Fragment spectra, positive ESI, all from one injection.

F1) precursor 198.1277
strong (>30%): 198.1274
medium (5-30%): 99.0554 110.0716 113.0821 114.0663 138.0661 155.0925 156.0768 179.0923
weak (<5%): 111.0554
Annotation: No confident match or formula. RT = 24.1 min

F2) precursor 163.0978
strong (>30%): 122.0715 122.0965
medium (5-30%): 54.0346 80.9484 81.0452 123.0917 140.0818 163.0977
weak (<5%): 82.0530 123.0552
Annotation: Best ion formula, uncertain: C8H11N4+. RT = 24.1 min

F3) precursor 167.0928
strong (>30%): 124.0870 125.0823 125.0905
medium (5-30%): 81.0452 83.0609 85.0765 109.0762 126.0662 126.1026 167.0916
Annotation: Best ion formula, uncertain: C7H11N4O+. RT = 24.1 min.
Peak formulas, by exact mass: 81.0452: C4H5N2+; 83.0609: C4H7N2+; 85.0765: C4H9N2+; 109.0762: C6H9N2+; 124.0870: C6H10N3+; 125.0823: C5H9N4+; 126.0662: C5H8N3O+; 167.0916: C7H11N4O+ precursor

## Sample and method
The study covers: Maribacter ulvicola strain DSM 15366, Algoriphagus sp. PR1, Zobellia uliginosa, Labrenzia sp. 011
Preparation in this study: Cultures in marine broth; SPE extraction eluted with 20, 50 and 100% methanol; analysed by high-resolution ESI LC-MS/MS.
Study design: Marine bacteria were cultured in marine broth and extracted by solid-phase extraction with stepwise methanol elution (20, 50, 100%). The data are for metabolite profiling of the extracts, with no defined comparison.
Medium: marine broth
Extract: SPE with methanol steps (20, 50, 100%)
Study: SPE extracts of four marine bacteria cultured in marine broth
